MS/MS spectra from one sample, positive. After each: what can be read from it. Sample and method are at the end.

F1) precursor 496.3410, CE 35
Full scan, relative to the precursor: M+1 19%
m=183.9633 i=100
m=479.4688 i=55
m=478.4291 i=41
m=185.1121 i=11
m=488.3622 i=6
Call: Tentative composition C24H51NO7P+. This scan alone may not settle the call. Some main peaks are unassigned, so the spectrum may be mixed. tR 86.4 min.

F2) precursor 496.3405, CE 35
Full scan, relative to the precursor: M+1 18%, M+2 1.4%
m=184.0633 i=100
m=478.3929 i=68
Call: Tentative composition C24H51NO7P+. This scan alone may not settle the call. tR 86.6 min.

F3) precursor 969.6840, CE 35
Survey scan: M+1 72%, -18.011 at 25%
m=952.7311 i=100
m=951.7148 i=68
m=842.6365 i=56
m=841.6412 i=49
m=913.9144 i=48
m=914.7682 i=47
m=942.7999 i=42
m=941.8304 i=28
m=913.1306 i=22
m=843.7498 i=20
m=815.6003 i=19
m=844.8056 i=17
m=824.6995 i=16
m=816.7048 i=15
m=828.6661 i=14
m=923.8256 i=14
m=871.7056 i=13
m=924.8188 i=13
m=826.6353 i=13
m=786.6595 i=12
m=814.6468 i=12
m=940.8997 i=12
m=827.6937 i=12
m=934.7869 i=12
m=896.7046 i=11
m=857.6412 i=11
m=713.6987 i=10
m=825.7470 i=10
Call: Losses from the precursor: H3PO4 to 871.7056, C2H8NO4P to 828.6661. Formula: undetermined. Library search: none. tR 87.2 min.

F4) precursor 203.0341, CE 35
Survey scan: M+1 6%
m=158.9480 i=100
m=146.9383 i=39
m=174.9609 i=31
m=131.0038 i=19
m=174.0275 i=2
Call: Likely inorganic or metal-containing ion. (p = 0.65). tR 86.5 min.

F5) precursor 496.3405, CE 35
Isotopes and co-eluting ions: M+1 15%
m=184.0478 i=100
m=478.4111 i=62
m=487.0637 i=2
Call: Tentative composition C24H51NO7P+. This scan alone may not settle the call. tR 86.6 min.

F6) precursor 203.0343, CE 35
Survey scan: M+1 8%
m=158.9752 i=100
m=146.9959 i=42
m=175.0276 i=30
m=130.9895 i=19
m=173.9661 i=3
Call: Likely inorganic or metal-containing ion. This scan alone may not settle the call. (p = 0.78). tR 86.5 min.

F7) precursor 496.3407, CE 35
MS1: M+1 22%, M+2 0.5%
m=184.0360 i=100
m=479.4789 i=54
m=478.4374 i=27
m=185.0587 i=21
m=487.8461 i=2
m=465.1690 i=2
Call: Tentative composition C24H51NO7P+. This scan alone may not settle the call. tR 86.3 min.

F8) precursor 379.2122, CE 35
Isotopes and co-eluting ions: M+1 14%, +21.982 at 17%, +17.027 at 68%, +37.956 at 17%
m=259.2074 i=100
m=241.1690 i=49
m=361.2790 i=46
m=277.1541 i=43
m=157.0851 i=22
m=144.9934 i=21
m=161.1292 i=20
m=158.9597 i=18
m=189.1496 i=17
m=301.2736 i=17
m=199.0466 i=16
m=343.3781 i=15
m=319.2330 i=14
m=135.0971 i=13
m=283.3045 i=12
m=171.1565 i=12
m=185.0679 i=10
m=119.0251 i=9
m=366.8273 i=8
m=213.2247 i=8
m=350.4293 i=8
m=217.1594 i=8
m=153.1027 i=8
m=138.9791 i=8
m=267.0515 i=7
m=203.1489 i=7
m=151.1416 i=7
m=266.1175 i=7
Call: Formula: undetermined. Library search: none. tR 86.3 min.

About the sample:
Listed for the study as a whole: Petroselinum crispum, blank sample
Instrument: LTQ-FT (Thermo Fisher Scientific)
Sample: organism: Petroselinum crispum; cultivar: Paramount; treatment: cultivation shelf grown; tissue: root
Study: LC-MS analysis of parsley
